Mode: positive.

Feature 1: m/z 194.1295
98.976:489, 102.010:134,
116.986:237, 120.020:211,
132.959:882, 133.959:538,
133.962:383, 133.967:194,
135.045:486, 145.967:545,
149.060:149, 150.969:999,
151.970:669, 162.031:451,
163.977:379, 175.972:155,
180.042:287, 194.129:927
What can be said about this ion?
Tentative composition C10H16N3O+. A better scan would help confirm this. Much of the strong signal is not assigned to this ion. Eluted at 91 s.

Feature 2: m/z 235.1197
57.071:15 "C4H9+", 70.066:81 "C4H8N+ pyrrolinium (proline/pyrrolidine immonium)",
82.053:16, 110.072:160 "C5H8N3+ histidine immonium",
120.081:46 "C8H10N+", 132.959:40,
138.067:15 "C6H8N3O+", 150.969:33,
161.030:14, 162.103:40 "C9H12N3+",
166.061:33 "C7H8N3O2+", 179.107:17,
192.974:13, 207.113:33,
207.125:39 "C10H15N4O+", 217.109:12 "C11H13N4O+",
217.196:20, 235.120:999 "precursor"
Which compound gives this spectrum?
[M+H]+ of C11H14N4O2, probably Cyclo(his-pro), O=C1C(Cc2cnc[nH]2)N=C(O)C2CCCN12. Class: Carboxylic acids and derivatives. (p = 0.84). Eluted at 128 s.
Candidates for C11H14N4O2 [M+H]+, with the chance of each: Cyclo(his-pro), O=C1C(Cc2cnc[nH]2)N=C(O)C2CCCN12 (0.84); other (0.16)

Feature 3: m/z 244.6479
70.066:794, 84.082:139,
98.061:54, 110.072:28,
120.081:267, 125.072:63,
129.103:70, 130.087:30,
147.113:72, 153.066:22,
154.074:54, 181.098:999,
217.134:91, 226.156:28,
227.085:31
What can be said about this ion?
No formula scored well. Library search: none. Eluted at 66 s.

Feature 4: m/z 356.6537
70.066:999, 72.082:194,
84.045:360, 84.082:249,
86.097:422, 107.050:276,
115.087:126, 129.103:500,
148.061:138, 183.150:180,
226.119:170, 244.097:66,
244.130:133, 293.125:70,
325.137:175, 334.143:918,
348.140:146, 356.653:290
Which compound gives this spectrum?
By mass alone: 148.061 C5H10NO4+, 129.103 C6H13N2O+, 115.087 C5H11N2O+, 107.050 C7H7O+, 86.097 C5H12N+, 84.082 C5H10N+, 84.045 C4H6NO+. No formula scored well. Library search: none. Eluted at 55 s.

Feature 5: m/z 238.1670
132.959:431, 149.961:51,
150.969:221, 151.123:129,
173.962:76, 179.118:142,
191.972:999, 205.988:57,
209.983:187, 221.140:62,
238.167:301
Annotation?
Tentative composition C11H20N5O+. This spectrum alone may not be enough to confirm it. Much of the strong signal is not assigned to this ion. Eluted at 89 s.

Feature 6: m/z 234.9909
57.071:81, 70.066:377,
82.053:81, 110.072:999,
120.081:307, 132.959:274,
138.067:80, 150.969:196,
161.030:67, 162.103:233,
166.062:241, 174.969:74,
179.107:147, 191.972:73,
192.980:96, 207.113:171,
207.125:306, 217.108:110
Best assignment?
No formula scored well. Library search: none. Eluted at 129 s.

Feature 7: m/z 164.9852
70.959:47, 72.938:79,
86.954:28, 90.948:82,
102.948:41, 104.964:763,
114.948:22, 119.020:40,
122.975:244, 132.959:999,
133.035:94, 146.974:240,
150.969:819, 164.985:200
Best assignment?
Reads as inorganic or metal-containing ion. (p = 0.80). Eluted at 68 s.

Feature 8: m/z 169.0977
70.066:469 "C4H8N+", 72.045:34 "C3H6NO+",
96.082:23 "C6H10N+", 98.061:36 "C5H8NO+",
113.108:26 "C6H13N2+", 132.959:37,
137.019:17, 141.103:65 "C7H13N2O+",
144.998:19, 150.969:37,
152.071:11, 155.030:62,
169.098:999 "precursor"
Best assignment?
Likely formula C8H12N2O2 ([M+H]+, ion C8H13N2O2+). (p = 0.78). Eluted at 112 s.
Candidates for C8H12N2O2 [M+H]+, with the chance of each: Cyclo(-Ala-Pro), CC1N=C(O)C2CCCN2C1=O (0.45); other (0.55)

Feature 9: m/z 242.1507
70.066:35, 84.045:242 "C4H6NO+",
84.082:78 "C5H10N+", 86.097:932 "C5H12N+",
112.076:25, 113.108:25,
129.066:113 "C5H9N2O2+", 129.103:66 "C6H13N2O+",
134.064:20, 141.066:38,
141.103:92 "C7H13N2O+", 197.129:849 "C10H17N2O2+",
197.166:108, 225.124:999 "C11H17N2O3+",
225.160:501, 242.151:31 "precursor"
Identity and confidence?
Tentatively CC(C)CC1NC(=O)C(CCC(N)=O)NC1=O or a related isomer (C11H19N3O3, [M+H]+). Class: Carboxylic acids and derivatives. (p = 0.62). Eluted at 68 s.
Candidates for C11H19N3O3 [M+H]+, with the chance of each: CC(C)CC1NC(=O)C(CCC(N)=O)NC1=O (0.62); 3-(5-butan-2-yl-3,6-dioxopiperazin-2-yl)propanamide, CCC(C)C1NC(=O)C(CCC(N)=O)NC1=O (in silico) (0.03); other (0.35)

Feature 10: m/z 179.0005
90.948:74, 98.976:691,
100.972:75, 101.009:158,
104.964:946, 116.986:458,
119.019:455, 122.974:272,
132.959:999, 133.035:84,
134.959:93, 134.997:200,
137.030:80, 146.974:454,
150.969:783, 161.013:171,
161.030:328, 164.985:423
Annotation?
Reads as inorganic or metal-containing ion. (p = 0.80). Eluted at 95 s.

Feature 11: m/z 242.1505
69.071:21, 70.066:49 "C4H8N+",
84.045:284 "C4H6NO+", 84.082:112 "C5H10N+",
86.097:999 "C5H12N+", 90.948:24,
112.076:31, 113.071:31,
129.066:121 "C5H9N2O2+", 129.103:29,
141.066:129 "C6H9N2O2+", 141.102:167 "C7H13N2O+",
197.129:969 "C10H17N2O2+", 197.165:129,
225.124:924 "C11H17N2O3+", 225.160:603
Best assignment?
Tentatively CC(C)CC1NC(=O)C(CCC(N)=O)NC1=O or a related isomer (C11H19N3O3, [M+H]+). Class: Carboxylic acids and derivatives. (p = 0.52). Eluted at 90 s.
Candidates for C11H19N3O3 [M+H]+, with the chance of each: CC(C)CC1NC(=O)C(CCC(N)=O)NC1=O (0.31); 3-(5-butan-2-yl-3,6-dioxopiperazin-2-yl)propanamide, CCC(C)C1NC(=O)C(CCC(N)=O)NC1=O (in silico) (0.03); other (0.66)

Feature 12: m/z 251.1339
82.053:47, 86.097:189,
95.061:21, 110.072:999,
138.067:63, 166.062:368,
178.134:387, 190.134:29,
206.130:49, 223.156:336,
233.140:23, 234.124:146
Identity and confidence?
By mass alone: 110.072 C5H8N3+, 86.097 C5H12N+. No formula scored well. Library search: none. Eluted at 85 s.

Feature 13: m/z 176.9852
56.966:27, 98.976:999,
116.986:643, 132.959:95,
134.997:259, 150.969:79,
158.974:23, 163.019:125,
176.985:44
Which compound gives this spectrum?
Reads as inorganic or metal-containing ion. (p = 0.80). Eluted at 62 s.

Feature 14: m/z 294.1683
70.066:733 "C4H8N+", 84.082:254 "C5H10N+",
86.097:188 "C5H12N+", 110.072:999 "C5H8N3+",
112.087:559 "C5H10N3+", 129.103:170 "C6H13N2O+",
139.098:694 "C6H11N4+", 140.082:279 "C6H10N3O+",
156.077:152 "C6H10N3O2+", 157.109:252 "C6H13N4O+",
162.103:220 "C9H12N3+", 207.125:185 "C10H15N4O+",
232.120:157 "C11H14N5O+", 235.119:157 "C11H15N4O2+",
249.146:355 "C11H17N6O+", 266.173:438 "C11H20N7O+",
277.141:294 "C12H17N6O2+", 294.168:666 "precursor"
What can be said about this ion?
Tentative composition C12H20N7O2+. (p = 0.58). Eluted at 58 s.

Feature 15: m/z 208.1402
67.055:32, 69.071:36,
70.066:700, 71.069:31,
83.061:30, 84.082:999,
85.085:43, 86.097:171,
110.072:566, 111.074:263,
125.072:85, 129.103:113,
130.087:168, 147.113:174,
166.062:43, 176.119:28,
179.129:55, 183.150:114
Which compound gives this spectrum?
No formula scored well. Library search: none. Eluted at 58 s.

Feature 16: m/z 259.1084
52.008:25, 63.937:31,
70.066:143 "C4H8N+", 84.045:140 "C4H6NO+",
90.044:31, 98.976:36,
107.050:536 "C7H7O+", 120.081:402 "C8H10N+",
125.072:508 "C6H9N2O+", 152.058:481 "C7H8N2O2+•",
153.066:999 "C7H9N2O2+", 156.810:31,
186.092:47 "C12H12NO+", 203.118:80 "C12H15N2O+",
231.114:394 "C13H15N2O2+", 259.108:909 "precursor"
What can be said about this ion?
Tentatively O=C1NC(Cc2ccc(O)cc2)C(=O)N2CCC=C12 or a related isomer (C14H14N2O3, [M+H]+). Class: Carboxylic acids and derivatives. (p = 0.51). Eluted at 111 s.
Candidates for C14H14N2O3 [M+H]+, with the chance of each: O=C1NC(Cc2ccc(O)cc2)C(=O)N2CCC=C12 (0.38); other (0.62)

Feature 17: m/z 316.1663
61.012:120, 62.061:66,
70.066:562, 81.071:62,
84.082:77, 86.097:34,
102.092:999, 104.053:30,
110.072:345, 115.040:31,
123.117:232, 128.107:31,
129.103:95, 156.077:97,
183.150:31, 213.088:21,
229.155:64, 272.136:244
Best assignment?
By mass alone: 156.077 C6H10N3O2+, 129.103 C6H13N2O+, 123.117 C9H15+, 110.072 C5H8N3+, 102.092 C5H12NO+, 84.082 C5H10N+, 81.071 C6H9+. No formula scored well. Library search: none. Eluted at 56 s.

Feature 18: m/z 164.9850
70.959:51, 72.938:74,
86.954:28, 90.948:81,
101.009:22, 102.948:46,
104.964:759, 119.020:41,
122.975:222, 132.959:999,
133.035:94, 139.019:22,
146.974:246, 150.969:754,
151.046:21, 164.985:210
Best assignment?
Reads as inorganic or metal-containing ion. (p = 0.80). Eluted at 113 s.

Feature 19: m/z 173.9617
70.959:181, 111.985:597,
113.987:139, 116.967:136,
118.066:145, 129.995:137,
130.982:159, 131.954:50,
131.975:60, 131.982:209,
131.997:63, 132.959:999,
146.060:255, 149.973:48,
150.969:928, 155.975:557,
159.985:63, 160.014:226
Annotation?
Reads as inorganic or metal-containing ion. (p = 0.80). Eluted at 68 s.

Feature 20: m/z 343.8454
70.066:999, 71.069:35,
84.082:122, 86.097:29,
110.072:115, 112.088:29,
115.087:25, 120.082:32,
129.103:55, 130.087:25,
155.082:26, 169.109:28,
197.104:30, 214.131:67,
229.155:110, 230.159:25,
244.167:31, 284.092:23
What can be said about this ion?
By mass alone: 129.103 C6H13N2O+, 110.072 C5H8N3+, 84.082 C5H10N+. No formula scored well. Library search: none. Eluted at 53 s.

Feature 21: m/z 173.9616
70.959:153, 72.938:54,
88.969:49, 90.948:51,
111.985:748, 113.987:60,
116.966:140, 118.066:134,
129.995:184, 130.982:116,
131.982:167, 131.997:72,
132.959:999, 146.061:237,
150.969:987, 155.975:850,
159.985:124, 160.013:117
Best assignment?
Reads as inorganic or metal-containing ion. (p = 0.80). Eluted at 92 s.

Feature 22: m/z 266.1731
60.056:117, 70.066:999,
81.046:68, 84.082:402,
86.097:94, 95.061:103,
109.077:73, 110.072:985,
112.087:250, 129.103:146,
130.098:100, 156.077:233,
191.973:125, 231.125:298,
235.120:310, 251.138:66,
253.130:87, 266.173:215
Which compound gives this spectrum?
By mass alone: 130.098 C5H12N3O+, 129.103 C6H13N2O+, 86.097 C5H12N+, 84.082 C5H10N+. No formula scored well. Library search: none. Eluted at 60 s.

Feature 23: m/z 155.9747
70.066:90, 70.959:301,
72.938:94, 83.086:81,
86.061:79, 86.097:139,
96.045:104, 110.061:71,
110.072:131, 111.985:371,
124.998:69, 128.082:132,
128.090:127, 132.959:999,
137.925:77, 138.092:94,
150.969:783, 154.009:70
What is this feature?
Reads as inorganic or metal-containing ion. (p = 0.80). Eluted at 99 s.

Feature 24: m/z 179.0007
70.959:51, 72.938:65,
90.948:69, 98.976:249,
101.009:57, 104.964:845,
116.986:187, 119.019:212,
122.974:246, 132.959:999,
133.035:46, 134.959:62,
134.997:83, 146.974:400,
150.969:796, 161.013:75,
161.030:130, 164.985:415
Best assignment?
Reads as inorganic or metal-containing ion. (p = 0.80). Eluted at 72 s.

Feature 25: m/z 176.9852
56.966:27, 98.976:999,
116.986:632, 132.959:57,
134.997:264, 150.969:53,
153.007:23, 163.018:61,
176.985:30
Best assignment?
Reads as inorganic or metal-containing ion. (p = 0.80). Eluted at 102 s.

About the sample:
Organism or sample type: Pseudomonas fluorescens
Instrument: Q Exactive
Preparation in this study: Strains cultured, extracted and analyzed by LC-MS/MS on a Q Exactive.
Strain: FW300-N2E3
Study: Tiny Earth JGI strains Batch 1
Keywords: Tiny Earth, JGI, Antibiotic Discovery
